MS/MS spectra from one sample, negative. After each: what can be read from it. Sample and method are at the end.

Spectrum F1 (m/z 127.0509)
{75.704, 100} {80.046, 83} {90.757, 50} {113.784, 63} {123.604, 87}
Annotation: The ion is C5H7N2O2-. This ion alone may not settle the call. Much of the strong signal is not assigned to this ion. RT 2.4 min. Collision energy 15.

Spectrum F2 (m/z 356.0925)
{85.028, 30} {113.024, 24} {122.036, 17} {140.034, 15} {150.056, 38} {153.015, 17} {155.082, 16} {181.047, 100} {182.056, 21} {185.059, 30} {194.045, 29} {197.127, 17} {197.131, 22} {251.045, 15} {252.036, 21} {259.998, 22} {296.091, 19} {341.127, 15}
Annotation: Neutral losses: C8H13NO5 to 153.015. Formula candidates: C14H18N3O6S-, score 0.72. If right, neutral C14H19N3O6S, [M-H]-. Under C14H18N3O6S-: assigned ions: 194.045 C9H8NO4-, 185.059 C4H13N2O4S-, 181.047 C4H9N2O6-, 150.056 C8H8NO2-. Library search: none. RT 2.1 min. Collision energy 15.

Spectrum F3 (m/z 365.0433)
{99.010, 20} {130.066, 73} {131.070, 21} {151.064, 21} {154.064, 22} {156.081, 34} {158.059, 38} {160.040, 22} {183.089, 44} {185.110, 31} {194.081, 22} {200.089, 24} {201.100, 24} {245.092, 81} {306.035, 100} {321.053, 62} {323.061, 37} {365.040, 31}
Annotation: Neutral losses: CO2 to 321.053. No formula scored well. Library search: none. The spectrum may be mixed. RT 1.5 min. Collision energy 15.

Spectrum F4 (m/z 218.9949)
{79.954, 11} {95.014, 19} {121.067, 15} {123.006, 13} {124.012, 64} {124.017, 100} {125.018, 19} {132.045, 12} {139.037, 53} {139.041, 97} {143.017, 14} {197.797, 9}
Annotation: Neutral losses: SO3 to 139.037. C7H7O6S-; most likely C7H8O6S as [M-H]-. No structure assigned. Class: Organic sulfuric acids and derivatives. A better scan would help confirm this. RT 2.4 min. Collision energy 15.
Structure candidates for C7H8O6S [M-H]-, most likely first: Methylpyrogallol sulfate 1, COc1cccc(O)c1OS(=O)(=O)O 8%; Methylpyrogallol sulfate 2, COc1cccc(OS(=O)(=O)O)c1O 6%; 2-methylpyrogallol sulfate, COc1c(O)cccc1OS(=O)(=O)O 3%; not listed 83%

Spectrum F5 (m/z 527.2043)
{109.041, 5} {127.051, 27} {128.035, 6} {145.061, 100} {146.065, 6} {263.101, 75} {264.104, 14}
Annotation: The ion at 263.101 would be the monomer if this is a proton-bound dimer. No formula scored well. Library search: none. RT 2.4 min. Collision energy 15.

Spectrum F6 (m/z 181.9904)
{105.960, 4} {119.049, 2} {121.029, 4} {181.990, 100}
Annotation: The ion is C7H4NO3S-. RT 2.1 min. Collision energy 15.

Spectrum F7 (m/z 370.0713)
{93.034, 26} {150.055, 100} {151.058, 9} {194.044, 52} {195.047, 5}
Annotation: Formula candidates: C14H16N3O7S-, score 0.83. Under C14H16N3O7S-: fragments: 150.055 C8H8NO2-, 93.034 C6H5O-. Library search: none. RT 2.1 min. Collision energy 15.

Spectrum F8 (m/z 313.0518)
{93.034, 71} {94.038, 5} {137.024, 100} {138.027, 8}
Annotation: Formula candidates: C8H13N2O11-, score 0.14. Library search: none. RT 2.2 min. Collision energy 15.

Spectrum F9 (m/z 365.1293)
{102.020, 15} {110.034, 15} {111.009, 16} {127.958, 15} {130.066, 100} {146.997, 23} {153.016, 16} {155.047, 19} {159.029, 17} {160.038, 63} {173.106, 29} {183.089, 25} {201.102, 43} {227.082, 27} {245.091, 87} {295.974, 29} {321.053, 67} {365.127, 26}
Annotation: No formula scored well. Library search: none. RT 1.4 min. Collision energy 15.

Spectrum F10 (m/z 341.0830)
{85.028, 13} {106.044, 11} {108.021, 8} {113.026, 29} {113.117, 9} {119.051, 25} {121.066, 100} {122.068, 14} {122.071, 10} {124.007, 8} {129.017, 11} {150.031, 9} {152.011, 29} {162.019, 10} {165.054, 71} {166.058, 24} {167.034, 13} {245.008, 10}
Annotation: Best ion formula, uncertain: C13H18NaO9-. This ion alone may not settle the call. RT 2.3 min. Collision energy 15.

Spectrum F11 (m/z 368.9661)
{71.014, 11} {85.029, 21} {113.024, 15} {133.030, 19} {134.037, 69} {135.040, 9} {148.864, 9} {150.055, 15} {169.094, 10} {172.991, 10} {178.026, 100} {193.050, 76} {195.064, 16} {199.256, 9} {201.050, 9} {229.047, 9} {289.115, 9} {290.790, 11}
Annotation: No formula scored well. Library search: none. RT 2.3 min. Collision energy 15.

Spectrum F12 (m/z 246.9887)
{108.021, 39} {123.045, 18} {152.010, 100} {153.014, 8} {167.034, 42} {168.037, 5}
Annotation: Likely metal adduct ion. RT 2.0 min. Collision energy 15.

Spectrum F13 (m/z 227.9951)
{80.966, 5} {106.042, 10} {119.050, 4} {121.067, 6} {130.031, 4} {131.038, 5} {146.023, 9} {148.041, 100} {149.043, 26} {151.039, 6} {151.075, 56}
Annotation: The ion is C8H6NO5S-. A better scan would help confirm this. RT 2.3 min. Collision energy 15.

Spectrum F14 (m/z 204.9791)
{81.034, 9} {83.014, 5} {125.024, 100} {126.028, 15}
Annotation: Neutral losses: SO3 to 125.024. C6H5O6S-; most likely C6H6O6S as [M-H]-. No structure assigned. Class: Organic sulfuric acids and derivatives. A better scan would help confirm this. RT 2.0 min. Collision energy 15.
Structure candidates for C6H6O6S [M-H]-, most likely first: Pyrogallol-2-O-sulfate, O=S(=O)(O)Oc1c(O)cccc1O 6%; 4-hydroxycatechol sulfate, O=S(=O)(O)Oc1cc(O)ccc1O 6%; Pyrogallol-1-O-sulphate, O=S(=O)(O)Oc1cccc(O)c1O 4%; (3,4-dihydroxyphenyl) hydrogen sulfate, O=S(=O)(O)Oc1ccc(O)c(O)c1 (in silico) 3%; not listed 81%

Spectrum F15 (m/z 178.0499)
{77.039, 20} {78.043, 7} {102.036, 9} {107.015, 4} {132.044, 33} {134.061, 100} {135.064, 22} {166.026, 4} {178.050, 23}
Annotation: Neutral losses: CO2 to 134.061, CH2O2 to 132.044. The ion is C9H8NO3-. A better scan would help confirm this. RT 2.5 min. Collision energy 15.

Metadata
Instrument: Waters SYNAPT G2-S
